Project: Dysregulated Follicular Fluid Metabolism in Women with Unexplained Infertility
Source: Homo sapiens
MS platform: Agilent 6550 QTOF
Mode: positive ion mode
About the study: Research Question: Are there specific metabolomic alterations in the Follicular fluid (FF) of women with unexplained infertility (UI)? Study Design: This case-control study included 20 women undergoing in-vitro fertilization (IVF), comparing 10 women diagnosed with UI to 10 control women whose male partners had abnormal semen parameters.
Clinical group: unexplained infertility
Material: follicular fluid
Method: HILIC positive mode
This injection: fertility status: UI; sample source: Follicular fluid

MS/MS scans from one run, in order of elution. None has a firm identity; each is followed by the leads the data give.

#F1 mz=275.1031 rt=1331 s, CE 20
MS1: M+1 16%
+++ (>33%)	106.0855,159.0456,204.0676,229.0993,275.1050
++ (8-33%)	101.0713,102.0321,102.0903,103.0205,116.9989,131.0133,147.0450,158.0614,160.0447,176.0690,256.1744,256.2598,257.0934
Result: By mass alone: 106.0855 C4H12NO2+, 102.0903 C5H12NO+. No confident formula. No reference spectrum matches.

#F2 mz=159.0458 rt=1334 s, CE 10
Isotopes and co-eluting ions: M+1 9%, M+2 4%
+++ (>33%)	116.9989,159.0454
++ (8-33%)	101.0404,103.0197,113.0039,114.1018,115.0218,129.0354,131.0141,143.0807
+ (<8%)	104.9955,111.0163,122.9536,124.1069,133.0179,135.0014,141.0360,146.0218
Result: Mass differences fit C2H4 to 131.0141, CH2O to 129.0354, C3H6 to 116.9989, C2H6O to 113.0039. No confident formula. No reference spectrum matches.

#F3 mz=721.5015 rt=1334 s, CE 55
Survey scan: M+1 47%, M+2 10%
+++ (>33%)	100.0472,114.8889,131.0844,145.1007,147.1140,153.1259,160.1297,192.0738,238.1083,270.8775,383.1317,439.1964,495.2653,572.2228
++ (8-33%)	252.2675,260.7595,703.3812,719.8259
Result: By mass alone: 153.1259 C10H17O+, 131.0844 C10H11+. No confident formula. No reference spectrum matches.

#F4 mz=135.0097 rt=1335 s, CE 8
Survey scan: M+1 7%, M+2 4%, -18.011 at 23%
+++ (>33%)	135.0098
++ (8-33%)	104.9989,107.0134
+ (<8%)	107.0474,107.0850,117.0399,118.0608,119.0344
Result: Mass differences fit CH2O to 104.9989. No confident formula. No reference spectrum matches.

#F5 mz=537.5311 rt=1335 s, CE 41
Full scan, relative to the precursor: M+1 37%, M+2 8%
+++ (>33%)	282.2769 [C18H36NO+]
++ (8-33%)	281.2926 [C18H37N2+]
+ (<8%)	283.2782
Result: [M+H]+ of C34H68N2O2; a weak lead is N-[2-(hexadecanoylamino)ethyl]hexadecanamide, CCCCCCCCCCCCCCCC(=O)NCCNC(=O)CCCCCCCCCCCCCCC or something close to it.
Structure candidates for C34H68N2O2 [M+H]+, most likely first: 0.66 N-[2-(hexadecanoylamino)ethyl]hexadecanamide, CCCCCCCCCCCCCCCC(=O)NCCNC(=O)CCCCCCCCCCCCCCC; 0.34 something else

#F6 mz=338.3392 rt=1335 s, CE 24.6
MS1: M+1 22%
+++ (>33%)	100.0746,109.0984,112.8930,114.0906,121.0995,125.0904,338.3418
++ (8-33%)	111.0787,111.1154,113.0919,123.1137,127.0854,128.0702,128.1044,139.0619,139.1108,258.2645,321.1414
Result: Best ion formula, uncertain: C22H44NO+. Much of the strong signal is not assigned to this ion.

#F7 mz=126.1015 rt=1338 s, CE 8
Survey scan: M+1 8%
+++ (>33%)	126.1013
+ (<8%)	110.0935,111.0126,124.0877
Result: The ion is C6H12N3+. A better scan would help confirm this.

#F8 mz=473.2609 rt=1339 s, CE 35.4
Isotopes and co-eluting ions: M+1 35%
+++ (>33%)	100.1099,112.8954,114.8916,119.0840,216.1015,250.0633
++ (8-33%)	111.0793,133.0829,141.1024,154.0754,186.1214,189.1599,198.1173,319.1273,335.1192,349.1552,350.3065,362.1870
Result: By mass alone: 119.0840 C9H11+, 111.0793 C7H11O+. No confident formula. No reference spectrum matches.

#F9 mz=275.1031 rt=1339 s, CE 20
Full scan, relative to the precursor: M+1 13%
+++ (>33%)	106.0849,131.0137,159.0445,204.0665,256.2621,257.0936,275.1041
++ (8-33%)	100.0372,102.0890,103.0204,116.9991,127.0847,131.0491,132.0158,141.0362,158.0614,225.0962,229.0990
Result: By mass alone: 106.0849 C4H12NO2+. No confident formula. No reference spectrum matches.

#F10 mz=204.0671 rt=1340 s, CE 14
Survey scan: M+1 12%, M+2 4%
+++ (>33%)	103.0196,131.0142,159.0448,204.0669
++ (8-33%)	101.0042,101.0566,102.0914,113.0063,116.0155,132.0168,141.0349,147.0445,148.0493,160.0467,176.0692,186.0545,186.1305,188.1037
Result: Mass differences fit CH3NO to 159.0448. No confident formula. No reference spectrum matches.

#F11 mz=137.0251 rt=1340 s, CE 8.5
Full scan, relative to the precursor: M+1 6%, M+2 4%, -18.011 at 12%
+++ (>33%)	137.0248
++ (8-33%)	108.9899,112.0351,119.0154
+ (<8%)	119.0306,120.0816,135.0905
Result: Mass differences fit H2O to 119.0154. No confident formula. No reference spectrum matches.

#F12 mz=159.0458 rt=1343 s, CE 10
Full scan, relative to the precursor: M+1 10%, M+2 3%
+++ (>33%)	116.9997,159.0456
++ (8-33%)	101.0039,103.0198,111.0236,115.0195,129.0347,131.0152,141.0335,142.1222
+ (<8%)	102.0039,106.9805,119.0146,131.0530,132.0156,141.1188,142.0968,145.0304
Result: Mass differences fit C2H4 to 131.0152, CH2O to 129.0347, C3H6 to 116.9997. No confident formula. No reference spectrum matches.

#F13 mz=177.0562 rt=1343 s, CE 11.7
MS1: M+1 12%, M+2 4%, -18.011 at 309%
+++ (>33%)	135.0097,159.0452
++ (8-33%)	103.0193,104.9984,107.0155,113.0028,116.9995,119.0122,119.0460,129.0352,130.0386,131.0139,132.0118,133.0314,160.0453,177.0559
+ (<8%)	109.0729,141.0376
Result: Likely aluminium adduct ion: AlC5H12NO4+.

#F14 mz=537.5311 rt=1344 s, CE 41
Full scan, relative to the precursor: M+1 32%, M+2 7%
+++ (>33%)	282.2766 [C18H36NO+]
++ (8-33%)	281.2927 [C18H37N2+],283.2795
+ (<8%)	111.0396,111.0787,254.2436
Result: The ion is C34H69N2O2+. A better scan would help confirm this.

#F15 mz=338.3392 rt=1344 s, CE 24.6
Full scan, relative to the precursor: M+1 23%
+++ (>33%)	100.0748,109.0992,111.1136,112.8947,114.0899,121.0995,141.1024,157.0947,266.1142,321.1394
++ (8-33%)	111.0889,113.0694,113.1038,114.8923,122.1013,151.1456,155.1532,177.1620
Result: Best ion formula, uncertain: C22H44NO+. Much of the strong signal is not assigned to this ion.

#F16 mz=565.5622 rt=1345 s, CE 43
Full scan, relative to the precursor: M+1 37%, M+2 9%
+++ (>33%)	282.2768 [C18H36NO+],310.3076 [C20H40NO+]
++ (8-33%)	281.2932 [C18H37N2+],283.2774
+ (<8%)	102.0708,169.0942,201.1683,214.1109,238.1094,266.1044,267.1019,283.1712,309.3243,311.3112,378.1609
Result: Likely N-[2-(hexadecanoylamino)ethyl]octadecanamide, CCCCCCCCCCCCCCCCCC(=O)NCCNC(=O)CCCCCCCCCCCCCCC or a close isomer (C36H72N2O2, [M+H]+).
Structure candidates for C36H72N2O2 [M+H]+, most likely first: 0.71 N-[2-(hexadecanoylamino)ethyl]octadecanamide, CCCCCCCCCCCCCCCCCC(=O)NCCNC(=O)CCCCCCCCCCCCCCC; 0.29 something else

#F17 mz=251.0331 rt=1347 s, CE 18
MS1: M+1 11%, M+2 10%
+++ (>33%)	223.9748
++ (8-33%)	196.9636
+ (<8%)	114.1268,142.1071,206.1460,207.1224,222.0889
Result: Likely inorganic or metal-containing ion.

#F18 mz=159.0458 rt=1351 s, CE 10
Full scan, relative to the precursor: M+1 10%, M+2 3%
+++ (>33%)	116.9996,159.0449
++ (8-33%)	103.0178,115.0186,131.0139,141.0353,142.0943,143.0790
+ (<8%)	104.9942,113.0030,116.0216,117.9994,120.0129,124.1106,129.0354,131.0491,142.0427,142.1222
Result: Mass differences fit H2O to 141.0353, C2H4 to 131.0139, C3H6 to 116.9996, C2H6O to 113.0030. No confident formula. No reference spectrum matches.

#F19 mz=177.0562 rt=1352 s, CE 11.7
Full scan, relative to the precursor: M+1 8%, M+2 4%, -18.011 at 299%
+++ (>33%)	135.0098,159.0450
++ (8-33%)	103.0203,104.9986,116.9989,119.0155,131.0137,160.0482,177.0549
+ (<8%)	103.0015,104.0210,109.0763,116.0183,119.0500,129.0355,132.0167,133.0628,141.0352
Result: Likely aluminium adduct ion: AlC5H12NO4+.

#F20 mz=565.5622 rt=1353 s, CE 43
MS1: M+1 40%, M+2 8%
+++ (>33%)	282.2769 [C18H36NO+],310.3082 [C20H40NO+]
++ (8-33%)	283.2808
+ (<8%)	104.9991,109.0984,114.8914,120.9953,143.0824,281.2935,309.3229,311.3071,321.1464
Result: [M+H]+ of C36H72N2O2; a weak lead is N-[2-(hexadecanoylamino)ethyl]octadecanamide, CCCCCCCCCCCCCCCCCC(=O)NCCNC(=O)CCCCCCCCCCCCCCC or something close to it.
Structure candidates for C36H72N2O2 [M+H]+, most likely first: 0.64 N-[2-(hexadecanoylamino)ethyl]octadecanamide, CCCCCCCCCCCCCCCCCC(=O)NCCNC(=O)CCCCCCCCCCCCCCC; 0.36 something else

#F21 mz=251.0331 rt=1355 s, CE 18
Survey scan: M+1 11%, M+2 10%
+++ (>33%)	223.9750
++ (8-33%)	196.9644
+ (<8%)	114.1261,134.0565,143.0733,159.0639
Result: Likely inorganic or metal-containing ion.

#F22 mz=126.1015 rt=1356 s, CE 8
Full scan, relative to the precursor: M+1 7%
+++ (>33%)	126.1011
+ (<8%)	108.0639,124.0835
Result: The ion is C6H12N3+. A better scan would help confirm this.

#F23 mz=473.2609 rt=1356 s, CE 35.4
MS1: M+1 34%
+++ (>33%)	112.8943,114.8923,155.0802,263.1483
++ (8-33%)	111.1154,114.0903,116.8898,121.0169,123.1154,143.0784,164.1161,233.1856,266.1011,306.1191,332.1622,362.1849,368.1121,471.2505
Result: By mass alone: 164.1161 C9H14N3+, 155.0802 C7H11N2O2+, 123.1154 C9H15+, 114.0903 C6H12NO+, 111.1154 C8H15+. No confident formula. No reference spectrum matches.

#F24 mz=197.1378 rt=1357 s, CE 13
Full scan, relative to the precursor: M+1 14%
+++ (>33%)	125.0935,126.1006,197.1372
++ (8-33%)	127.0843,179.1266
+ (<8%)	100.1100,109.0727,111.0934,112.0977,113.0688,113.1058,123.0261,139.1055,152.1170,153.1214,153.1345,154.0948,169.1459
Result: Mass differences fit H2O to 179.1266, CH3NO to 152.1170. By mass alone: 152.1170 C8H14N3+, 113.1058 C6H13N2+. No confident formula. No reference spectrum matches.

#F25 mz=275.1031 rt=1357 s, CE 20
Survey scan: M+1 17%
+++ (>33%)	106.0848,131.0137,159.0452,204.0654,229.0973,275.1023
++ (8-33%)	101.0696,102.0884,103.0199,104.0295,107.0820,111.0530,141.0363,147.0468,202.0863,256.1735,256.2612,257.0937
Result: Mass differences fit CH2O2 to 229.0973. By mass alone: 106.0848 C4H12NO2+, 101.0696 C4H9N2O+. No confident formula. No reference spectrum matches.
